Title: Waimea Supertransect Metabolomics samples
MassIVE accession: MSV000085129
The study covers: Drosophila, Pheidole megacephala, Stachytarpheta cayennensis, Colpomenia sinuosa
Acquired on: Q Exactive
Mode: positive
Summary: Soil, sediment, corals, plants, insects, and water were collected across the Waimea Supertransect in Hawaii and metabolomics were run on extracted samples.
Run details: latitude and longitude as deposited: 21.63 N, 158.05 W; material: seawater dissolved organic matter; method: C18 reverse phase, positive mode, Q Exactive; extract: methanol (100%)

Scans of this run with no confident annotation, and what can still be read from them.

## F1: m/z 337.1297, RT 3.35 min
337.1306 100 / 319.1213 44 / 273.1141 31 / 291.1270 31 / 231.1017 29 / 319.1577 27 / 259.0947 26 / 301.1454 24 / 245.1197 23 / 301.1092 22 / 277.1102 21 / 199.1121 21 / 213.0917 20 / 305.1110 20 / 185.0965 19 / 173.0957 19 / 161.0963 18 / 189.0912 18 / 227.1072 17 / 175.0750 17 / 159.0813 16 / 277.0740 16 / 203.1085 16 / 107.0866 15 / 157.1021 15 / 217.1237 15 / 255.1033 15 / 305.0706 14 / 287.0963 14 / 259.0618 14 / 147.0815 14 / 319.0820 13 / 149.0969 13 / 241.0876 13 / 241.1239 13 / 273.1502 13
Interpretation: Ion formula C17H21O7+; adduct and structure open. A better scan would help confirm this. Estimated probability 0.96.
Fragment ions: m/z 107.0866 C8H11+; m/z 147.0815 C10H11O+; m/z 149.0969 C10H13O+; m/z 157.1021 C12H13+; m/z 159.0813 C11H11O+; m/z 161.0963 C11H13O+; m/z 173.0957 C12H13O+; m/z 175.0750 C11H11O2+; m/z 185.0965 C13H13O+; m/z 189.0912 C12H13O2+; m/z 199.1121 C14H15O+; m/z 203.1085 C13H15O2+; m/z 213.0917 C14H13O2+; m/z 217.1237 C14H17O2+; m/z 227.1072 C15H15O2+; m/z 231.1017 C14H15O3+; m/z 241.0876 C15H13O3+; m/z 241.1239 C16H17O2+; m/z 245.1197 C15H17O3+; m/z 255.1033 C16H15O3+; m/z 259.0618 C14H11O5+; m/z 273.1141 C16H17O4+; m/z 277.1102 C15H17O5+; m/z 301.1092 C17H17O5+; m/z 319.1213 C17H19O6+; m/z 337.1306 C17H21O7+ (precursor)

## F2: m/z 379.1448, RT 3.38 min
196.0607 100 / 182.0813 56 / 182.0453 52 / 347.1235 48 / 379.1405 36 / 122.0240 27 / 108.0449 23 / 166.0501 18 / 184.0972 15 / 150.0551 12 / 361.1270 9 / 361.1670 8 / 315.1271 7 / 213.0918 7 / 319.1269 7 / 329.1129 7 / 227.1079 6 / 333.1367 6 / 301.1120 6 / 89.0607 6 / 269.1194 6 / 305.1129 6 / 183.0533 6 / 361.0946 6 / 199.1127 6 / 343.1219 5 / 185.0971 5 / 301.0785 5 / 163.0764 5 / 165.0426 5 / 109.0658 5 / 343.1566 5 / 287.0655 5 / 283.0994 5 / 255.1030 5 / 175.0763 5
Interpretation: Probably not a sample metabolite as such: calcium adduct ion, CaC15H30NO5Cl+. Estimated probability 0.61.

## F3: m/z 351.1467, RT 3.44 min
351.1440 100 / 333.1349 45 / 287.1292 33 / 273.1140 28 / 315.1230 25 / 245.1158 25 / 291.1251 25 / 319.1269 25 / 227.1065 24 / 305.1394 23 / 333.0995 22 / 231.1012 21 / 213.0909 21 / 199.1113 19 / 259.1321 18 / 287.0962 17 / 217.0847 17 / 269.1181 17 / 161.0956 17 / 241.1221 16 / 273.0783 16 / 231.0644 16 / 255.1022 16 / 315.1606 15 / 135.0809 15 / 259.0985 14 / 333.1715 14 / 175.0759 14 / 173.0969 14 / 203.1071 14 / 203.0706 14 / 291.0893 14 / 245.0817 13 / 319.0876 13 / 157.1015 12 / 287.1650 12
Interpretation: Ion C18H23O7+, likely [M+H]+ of C18H22O7; structure open. A better scan would help confirm this. Estimated probability 0.85.
Fragment ions: m/z 135.0809 C9H11O+; m/z 157.1015 C12H13+; m/z 173.0969 C12H13O+; m/z 175.0759 C11H11O2+; m/z 199.1113 C14H15O+; m/z 203.0706 C12H11O3+; m/z 203.1071 C13H15O2+; m/z 213.0909 C14H13O2+; m/z 227.1065 C15H15O2+; m/z 231.1012 C14H15O3+; m/z 241.1221 C16H17O2+; m/z 245.0817 C14H13O4+; m/z 255.1022 C16H15O3+; m/z 259.0985 C15H15O4+; m/z 259.1321 C16H19O3+; m/z 269.1181 C17H17O3+; m/z 273.0783 C15H13O5+; m/z 273.1140 C16H17O4+; m/z 287.1292 C17H19O4+; m/z 291.0893 C15H15O6+; m/z 291.1251 C16H19O5+; m/z 305.1394 C17H21O5+; m/z 315.1230 C18H19O5+; m/z 333.1349 C18H21O6+; m/z 351.1440 C18H23O7+ (precursor)

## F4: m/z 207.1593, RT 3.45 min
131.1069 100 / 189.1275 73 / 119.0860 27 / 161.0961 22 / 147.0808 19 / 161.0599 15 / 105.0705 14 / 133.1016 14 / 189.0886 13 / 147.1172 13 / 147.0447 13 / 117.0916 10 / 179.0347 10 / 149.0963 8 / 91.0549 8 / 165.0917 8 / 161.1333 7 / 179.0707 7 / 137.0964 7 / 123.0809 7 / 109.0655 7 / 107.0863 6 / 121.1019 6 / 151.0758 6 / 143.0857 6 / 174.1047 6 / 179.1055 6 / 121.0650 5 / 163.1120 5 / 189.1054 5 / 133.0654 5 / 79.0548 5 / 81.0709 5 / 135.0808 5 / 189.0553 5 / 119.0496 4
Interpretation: Ion C10H23O4+, likely [M+H]+ of C10H22O4; structure open.

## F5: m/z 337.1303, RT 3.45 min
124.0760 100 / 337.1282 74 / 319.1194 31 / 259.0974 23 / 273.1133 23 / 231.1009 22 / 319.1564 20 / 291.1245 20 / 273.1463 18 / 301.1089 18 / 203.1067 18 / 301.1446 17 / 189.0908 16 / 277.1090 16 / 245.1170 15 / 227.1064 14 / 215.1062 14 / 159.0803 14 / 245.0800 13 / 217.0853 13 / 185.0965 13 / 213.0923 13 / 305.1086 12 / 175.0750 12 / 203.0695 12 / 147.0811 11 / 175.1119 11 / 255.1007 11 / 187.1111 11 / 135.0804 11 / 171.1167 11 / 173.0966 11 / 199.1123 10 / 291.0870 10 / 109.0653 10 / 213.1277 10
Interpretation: Ion formula C17H21O7+; adduct and structure open. A better scan would help confirm this. Estimated probability 0.93.
Fragment ions: m/z 109.0653 C7H9O+; m/z 135.0804 C9H11O+; m/z 147.0811 C10H11O+; m/z 159.0803 C11H11O+; m/z 171.1167 C13H15+; m/z 173.0966 C12H13O+; m/z 175.0750 C11H11O2+; m/z 175.1119 C12H15O+; m/z 185.0965 C13H13O+; m/z 189.0908 C12H13O2+; m/z 199.1123 C14H15O+; m/z 203.1067 C13H15O2+; m/z 213.0923 C14H13O2+; m/z 213.1277 C15H17O+; m/z 215.1062 C14H15O2+; m/z 217.0853 C13H13O3+; m/z 227.1064 C15H15O2+; m/z 231.1009 C14H15O3+; m/z 245.1170 C15H17O3+; m/z 259.0974 C15H15O4+; m/z 273.1133 C16H17O4+; m/z 277.1090 C15H17O5+; m/z 291.0870 C15H15O6+; m/z 291.1245 C16H19O5+; m/z 301.1089 C17H17O5+; m/z 319.1194 C17H19O6+; m/z 337.1282 C17H21O7+ (precursor)

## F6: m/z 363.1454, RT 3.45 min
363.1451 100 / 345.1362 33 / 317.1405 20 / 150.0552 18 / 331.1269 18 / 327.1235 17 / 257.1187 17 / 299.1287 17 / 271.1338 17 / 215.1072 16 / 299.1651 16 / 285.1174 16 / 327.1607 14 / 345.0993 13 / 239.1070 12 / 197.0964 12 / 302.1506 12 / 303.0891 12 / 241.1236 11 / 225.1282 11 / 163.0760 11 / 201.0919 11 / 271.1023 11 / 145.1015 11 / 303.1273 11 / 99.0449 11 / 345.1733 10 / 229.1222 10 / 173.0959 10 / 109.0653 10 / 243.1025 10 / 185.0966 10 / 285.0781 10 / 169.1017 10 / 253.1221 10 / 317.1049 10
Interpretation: Ion C19H23O7+, likely [M+H]+ of C19H22O7; structure open. Estimated probability 0.81.
Fragment ions: m/z 99.0449 C5H7O2+; m/z 109.0653 C7H9O+; m/z 145.1015 C11H13+; m/z 163.0760 C10H11O2+; m/z 169.1017 C13H13+; m/z 173.0959 C12H13O+; m/z 185.0966 C13H13O+; m/z 197.0964 C14H13O+; m/z 201.0919 C13H13O2+; m/z 215.1072 C14H15O2+; m/z 225.1282 C16H17O+; m/z 229.1222 C15H17O2+; m/z 239.1070 C16H15O2+; m/z 241.1236 C16H17O2+; m/z 243.1025 C15H15O3+; m/z 253.1221 C17H17O2+; m/z 257.1187 C16H17O3+; m/z 271.1338 C17H19O3+; m/z 285.0781 C16H13O5+; m/z 299.1287 C18H19O4+; m/z 302.1506 C18H22O4+•; m/z 303.0891 C16H15O6+; m/z 317.1049 C17H17O6+; m/z 317.1405 C18H21O5+; m/z 327.1235 C19H19O5+; m/z 345.1362 C19H21O6+; m/z 363.1451 C19H23O7+ (precursor)
Possible structures for C19H22O7 [M+H]+ (probability): Nagilactone C, CC(C)c1oc(=O)cc2c1C(O)C1OC(=O)C3(C)C(O)C4OC4C2(C)C13 (0.16); Shinjulactone B, CC1=CC(=O)OC1C1(C)CC2OC(=O)CC3C(C)C(=O)C(O)=C1C23CO (0.05); CC(C)c1oc(=O)cc2c1C(O)C1OC(=O)C3(C)CC(=O)C(O)C2(C)C13 (0.04); other (0.75)

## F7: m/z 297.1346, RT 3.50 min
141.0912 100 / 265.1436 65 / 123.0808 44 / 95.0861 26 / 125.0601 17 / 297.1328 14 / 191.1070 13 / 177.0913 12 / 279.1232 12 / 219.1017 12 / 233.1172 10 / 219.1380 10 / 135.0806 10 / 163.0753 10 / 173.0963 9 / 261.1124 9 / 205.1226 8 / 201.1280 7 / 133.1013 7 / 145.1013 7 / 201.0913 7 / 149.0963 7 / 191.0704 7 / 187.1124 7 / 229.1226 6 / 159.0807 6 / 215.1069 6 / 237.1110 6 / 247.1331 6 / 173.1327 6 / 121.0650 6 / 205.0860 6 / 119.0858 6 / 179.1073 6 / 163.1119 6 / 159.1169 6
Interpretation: Tentative composition C15H21O6+. Estimated probability 0.84.
Fragment ions: m/z 95.0861 C7H11+; m/z 119.0858 C9H11+; m/z 121.0650 C8H9O+; m/z 123.0808 C8H11O+; m/z 125.0601 C7H9O2+; m/z 133.1013 C10H13+; m/z 135.0806 C9H11O+; m/z 141.0912 C8H13O2+; m/z 145.1013 C11H13+; m/z 149.0963 C10H13O+; m/z 159.0807 C11H11O+; m/z 159.1169 C12H15+; m/z 163.0753 C10H11O2+; m/z 163.1119 C11H15O+; m/z 173.0963 C12H13O+; m/z 173.1327 C13H17+; m/z 177.0913 C11H13O2+; m/z 179.1073 C11H15O2+; m/z 187.1124 C13H15O+; m/z 191.0704 C11H11O3+; m/z 191.1070 C12H15O2+; m/z 201.0913 C13H13O2+; m/z 201.1280 C14H17O+; m/z 205.0860 C12H13O3+; m/z 205.1226 C13H17O2+; m/z 215.1069 C14H15O2+; m/z 219.1017 C13H15O3+; m/z 219.1380 C14H19O2+; m/z 233.1172 C14H17O3+; m/z 261.1124 C15H17O4+; m/z 279.1232 C15H19O5+; m/z 297.1328 C15H21O6+ (precursor)
Possible structures (probability): Cyclocalopin A, CC1=CCC2(C(O)C1=O)C1C(C)COC(=O)C1OC2(C)O as [M+H]+ (0.19); CC1CC(O)C23OC4(O)CC12C(O)C(=O)OCC3(C)C4(C)O as [M+H-H2O]+ (0.03); other (0.78)

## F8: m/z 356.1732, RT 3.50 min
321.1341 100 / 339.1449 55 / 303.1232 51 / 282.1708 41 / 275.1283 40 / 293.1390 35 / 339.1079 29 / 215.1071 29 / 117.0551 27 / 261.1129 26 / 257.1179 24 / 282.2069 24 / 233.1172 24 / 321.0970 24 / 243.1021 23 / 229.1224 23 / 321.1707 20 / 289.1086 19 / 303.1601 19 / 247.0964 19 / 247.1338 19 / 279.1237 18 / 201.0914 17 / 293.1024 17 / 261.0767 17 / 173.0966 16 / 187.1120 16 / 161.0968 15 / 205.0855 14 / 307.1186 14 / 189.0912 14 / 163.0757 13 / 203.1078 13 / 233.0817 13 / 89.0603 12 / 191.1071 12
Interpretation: Probably not a sample metabolite as such: calcium adduct ion, CaC13H32O8+. Estimated probability 0.91.

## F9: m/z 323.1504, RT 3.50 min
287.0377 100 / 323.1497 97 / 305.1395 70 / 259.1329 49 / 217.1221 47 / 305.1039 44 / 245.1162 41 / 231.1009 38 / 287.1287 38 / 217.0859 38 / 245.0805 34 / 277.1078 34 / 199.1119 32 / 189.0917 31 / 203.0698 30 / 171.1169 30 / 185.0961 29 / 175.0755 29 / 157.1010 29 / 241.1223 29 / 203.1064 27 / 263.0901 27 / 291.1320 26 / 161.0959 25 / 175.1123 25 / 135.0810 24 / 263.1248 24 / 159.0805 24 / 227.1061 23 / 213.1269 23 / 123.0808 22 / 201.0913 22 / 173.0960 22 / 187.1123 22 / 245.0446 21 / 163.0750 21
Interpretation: Ion C17H23O6+, likely [M+H]+ of C17H22O6; structure open. Estimated probability 0.83.
Fragment ions: m/z 123.0808 C8H11O+; m/z 135.0810 C9H11O+; m/z 157.1010 C12H13+; m/z 159.0805 C11H11O+; m/z 161.0959 C11H13O+; m/z 163.0750 C10H11O2+; m/z 171.1169 C13H15+; m/z 173.0960 C12H13O+; m/z 175.0755 C11H11O2+; m/z 175.1123 C12H15O+; m/z 185.0961 C13H13O+; m/z 187.1123 C13H15O+; m/z 189.0917 C12H13O2+; m/z 199.1119 C14H15O+; m/z 201.0913 C13H13O2+; m/z 203.0698 C12H11O3+; m/z 203.1064 C13H15O2+; m/z 213.1269 C15H17O+; m/z 217.0859 C13H13O3+; m/z 217.1221 C14H17O2+; m/z 227.1061 C15H15O2+; m/z 231.1009 C14H15O3+; m/z 241.1223 C16H17O2+; m/z 245.0805 C14H13O4+; m/z 259.1329 C16H19O3+; m/z 277.1078 C15H17O5+; m/z 287.1287 C17H19O4+; m/z 305.1395 C17H21O5+; m/z 323.1497 C17H23O6+ (precursor)

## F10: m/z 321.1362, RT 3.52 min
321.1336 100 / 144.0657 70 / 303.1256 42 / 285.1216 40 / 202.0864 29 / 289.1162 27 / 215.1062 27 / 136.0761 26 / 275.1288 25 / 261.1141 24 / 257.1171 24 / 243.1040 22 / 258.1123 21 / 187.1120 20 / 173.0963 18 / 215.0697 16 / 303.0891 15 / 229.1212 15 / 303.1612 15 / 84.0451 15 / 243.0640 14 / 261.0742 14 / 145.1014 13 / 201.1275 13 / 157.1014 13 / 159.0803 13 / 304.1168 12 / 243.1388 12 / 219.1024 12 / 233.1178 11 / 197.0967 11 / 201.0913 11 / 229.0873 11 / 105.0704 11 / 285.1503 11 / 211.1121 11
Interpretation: Neutral losses: H2O to 303.1256. Low-mass fragments fit 157.1014 C12H13+, 145.1014 C11H13+, 105.0704 C8H9+, 84.0451 C4H6NO+. Commonly read as 84.0451 (glutamate or glutamine fragment), though other structures fit. No formula scored well. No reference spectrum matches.

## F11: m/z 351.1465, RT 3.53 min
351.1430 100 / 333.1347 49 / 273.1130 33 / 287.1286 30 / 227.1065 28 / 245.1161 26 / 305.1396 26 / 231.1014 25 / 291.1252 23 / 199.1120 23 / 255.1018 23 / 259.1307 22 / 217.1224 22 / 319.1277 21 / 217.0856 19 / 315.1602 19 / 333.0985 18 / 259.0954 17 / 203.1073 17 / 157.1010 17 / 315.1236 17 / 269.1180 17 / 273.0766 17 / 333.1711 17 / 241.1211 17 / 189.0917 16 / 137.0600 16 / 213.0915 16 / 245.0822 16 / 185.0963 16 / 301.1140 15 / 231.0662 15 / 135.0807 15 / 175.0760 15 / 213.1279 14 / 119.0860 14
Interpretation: Ion C18H23O7+, likely [M+H]+ of C18H22O7; structure open. A better scan would help confirm this. Estimated probability 0.77.
Fragment ions: m/z 119.0860 C9H11+; m/z 135.0807 C9H11O+; m/z 137.0600 C8H9O2+; m/z 157.1010 C12H13+; m/z 175.0760 C11H11O2+; m/z 185.0963 C13H13O+; m/z 189.0917 C12H13O2+; m/z 199.1120 C14H15O+; m/z 203.1073 C13H15O2+; m/z 213.0915 C14H13O2+; m/z 213.1279 C15H17O+; m/z 217.0856 C13H13O3+; m/z 217.1224 C14H17O2+; m/z 227.1065 C15H15O2+; m/z 231.0662 C13H11O4+; m/z 231.1014 C14H15O3+; m/z 245.0822 C14H13O4+; m/z 255.1018 C16H15O3+; m/z 269.1180 C17H17O3+; m/z 273.0766 C15H13O5+; m/z 273.1130 C16H17O4+; m/z 287.1286 C17H19O4+; m/z 291.1252 C16H19O5+; m/z 305.1396 C17H21O5+; m/z 315.1236 C18H19O5+; m/z 333.1347 C18H21O6+; m/z 351.1430 C18H23O7+ (precursor)
Possible structures for C18H22O7 [M+H]+ (probability): CCc1oc(=O)cc2c1CC1OC(=O)C3(C)C(O)C(O)C(O)C2(C)C13 (0.07); CC1C(=O)OC2CC34C5CC(C(C)(C)C)C3C(=O)OC4(C(=O)O5)C21O (0.03); other (0.90)

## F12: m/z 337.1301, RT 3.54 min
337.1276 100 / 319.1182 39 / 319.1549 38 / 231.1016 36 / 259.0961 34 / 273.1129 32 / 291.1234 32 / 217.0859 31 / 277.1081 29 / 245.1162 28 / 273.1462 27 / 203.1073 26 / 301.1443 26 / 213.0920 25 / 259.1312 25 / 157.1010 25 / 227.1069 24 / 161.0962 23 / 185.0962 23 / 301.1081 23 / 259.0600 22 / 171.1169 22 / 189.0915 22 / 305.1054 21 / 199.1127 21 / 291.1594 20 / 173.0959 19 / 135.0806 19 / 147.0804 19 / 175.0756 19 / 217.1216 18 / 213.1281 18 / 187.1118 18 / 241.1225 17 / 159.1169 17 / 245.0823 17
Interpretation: Tentative composition C17H21O7+. Estimated probability 0.81.
Fragment ions: m/z 135.0806 C9H11O+; m/z 147.0804 C10H11O+; m/z 157.1010 C12H13+; m/z 159.1169 C12H15+; m/z 161.0962 C11H13O+; m/z 171.1169 C13H15+; m/z 173.0959 C12H13O+; m/z 175.0756 C11H11O2+; m/z 185.0962 C13H13O+; m/z 187.1118 C13H15O+; m/z 189.0915 C12H13O2+; m/z 199.1127 C14H15O+; m/z 203.1073 C13H15O2+; m/z 213.0920 C14H13O2+; m/z 213.1281 C15H17O+; m/z 217.0859 C13H13O3+; m/z 217.1216 C14H17O2+; m/z 227.1069 C15H15O2+; m/z 231.1016 C14H15O3+; m/z 241.1225 C16H17O2+; m/z 245.0823 C14H13O4+; m/z 259.0600 C14H11O5+; m/z 259.0961 C15H15O4+; m/z 273.1129 C16H17O4+; m/z 277.1081 C15H17O5+; m/z 291.1234 C16H19O5+; m/z 301.1081 C17H17O5+; m/z 305.1054 C16H17O6+; m/z 319.1182 C17H19O6+; m/z 337.1276 C17H21O7+ (precursor)

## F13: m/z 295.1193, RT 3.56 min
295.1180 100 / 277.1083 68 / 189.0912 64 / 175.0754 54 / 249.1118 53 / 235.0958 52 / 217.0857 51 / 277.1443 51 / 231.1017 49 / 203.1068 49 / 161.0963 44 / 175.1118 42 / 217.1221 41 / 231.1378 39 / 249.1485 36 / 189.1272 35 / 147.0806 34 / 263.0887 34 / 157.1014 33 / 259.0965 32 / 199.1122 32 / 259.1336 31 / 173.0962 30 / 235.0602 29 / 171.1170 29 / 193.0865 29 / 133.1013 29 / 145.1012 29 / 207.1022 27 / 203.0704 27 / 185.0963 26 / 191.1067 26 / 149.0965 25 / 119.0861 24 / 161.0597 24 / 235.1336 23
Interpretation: Tentative composition C15H19O6+. Estimated probability 0.79.
Fragment ions: m/z 119.0861 C9H11+; m/z 133.1013 C10H13+; m/z 145.1012 C11H13+; m/z 147.0806 C10H11O+; m/z 149.0965 C10H13O+; m/z 157.1014 C12H13+; m/z 161.0597 C10H9O2+; m/z 161.0963 C11H13O+; m/z 171.1170 C13H15+; m/z 173.0962 C12H13O+; m/z 175.0754 C11H11O2+; m/z 175.1118 C12H15O+; m/z 185.0963 C13H13O+; m/z 189.0912 C12H13O2+; m/z 189.1272 C13H17O+; m/z 191.1067 C12H15O2+; m/z 193.0865 C11H13O3+; m/z 199.1122 C14H15O+; m/z 203.0704 C12H11O3+; m/z 203.1068 C13H15O2+; m/z 207.1022 C12H15O3+; m/z 217.0857 C13H13O3+; m/z 217.1221 C14H17O2+; m/z 231.1017 C14H15O3+; m/z 235.0602 C12H11O5+; m/z 235.0958 C13H15O4+; m/z 249.1118 C14H17O4+; m/z 259.0965 C15H15O4+; m/z 277.1083 C15H17O5+; m/z 295.1180 C15H19O6+ (precursor)

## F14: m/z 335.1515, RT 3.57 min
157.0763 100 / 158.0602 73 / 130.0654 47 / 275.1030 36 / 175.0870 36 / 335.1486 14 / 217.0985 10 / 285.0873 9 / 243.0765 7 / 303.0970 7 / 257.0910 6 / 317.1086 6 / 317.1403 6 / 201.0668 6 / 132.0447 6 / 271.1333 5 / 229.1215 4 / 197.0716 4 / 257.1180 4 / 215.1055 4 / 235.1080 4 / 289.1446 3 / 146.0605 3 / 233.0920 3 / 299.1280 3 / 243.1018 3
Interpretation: Probably not a sample metabolite as such: calcium adduct ion, CaC15H25N3O3+. Estimated probability 0.53.

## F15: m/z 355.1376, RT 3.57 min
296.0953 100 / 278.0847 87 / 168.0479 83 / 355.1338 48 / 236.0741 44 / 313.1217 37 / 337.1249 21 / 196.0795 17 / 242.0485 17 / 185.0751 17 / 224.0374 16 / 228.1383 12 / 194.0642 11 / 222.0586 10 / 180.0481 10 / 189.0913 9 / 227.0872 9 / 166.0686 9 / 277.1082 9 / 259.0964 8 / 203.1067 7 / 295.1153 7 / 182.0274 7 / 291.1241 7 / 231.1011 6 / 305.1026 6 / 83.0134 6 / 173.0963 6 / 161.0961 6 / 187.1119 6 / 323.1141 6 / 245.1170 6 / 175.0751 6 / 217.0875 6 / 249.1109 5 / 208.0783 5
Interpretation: Tentative composition C17H23O8+. A better scan would help confirm this. Much of the strong signal is not assigned to this ion.

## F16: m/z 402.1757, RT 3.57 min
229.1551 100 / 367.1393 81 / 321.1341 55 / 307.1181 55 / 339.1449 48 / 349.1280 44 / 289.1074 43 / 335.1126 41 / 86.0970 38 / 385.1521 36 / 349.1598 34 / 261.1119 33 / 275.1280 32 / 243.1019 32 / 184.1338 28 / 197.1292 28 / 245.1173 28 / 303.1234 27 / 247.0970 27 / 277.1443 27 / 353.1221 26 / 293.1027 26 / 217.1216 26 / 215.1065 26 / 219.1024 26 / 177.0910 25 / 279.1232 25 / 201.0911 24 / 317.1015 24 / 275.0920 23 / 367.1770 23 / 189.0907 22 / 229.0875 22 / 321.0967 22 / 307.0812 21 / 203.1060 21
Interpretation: Ion formula C18H28NO9+; adduct and structure open. Estimated probability 0.99.
Fragment ions: m/z 177.0910 C11H13O2+; m/z 184.1338 C10H18NO2+; m/z 189.0907 C12H13O2+; m/z 201.0911 C13H13O2+; m/z 215.1065 C14H15O2+; m/z 219.1024 C13H15O3+; m/z 243.1019 C15H15O3+; m/z 245.1173 C15H17O3+; m/z 261.1119 C15H17O4+; m/z 275.0920 C15H15O5+; m/z 275.1280 C16H19O4+; m/z 277.1443 C16H21O4+; m/z 279.1232 C15H19O5+; m/z 289.1074 C16H17O5+; m/z 293.1027 C15H17O6+; m/z 303.1234 C17H19O5+; m/z 307.0812 C15H15O7+; m/z 307.1181 C16H19O6+; m/z 317.1015 C17H17O6+; m/z 321.0967 C16H17O7+; m/z 321.1341 C17H21O6+; m/z 335.1126 C17H19O7+; m/z 339.1449 C17H23O7+; m/z 349.1280 C18H21O7+; m/z 353.1221 C17H21O8+; m/z 367.1393 C18H23O8+; m/z 385.1521 C18H25O9+
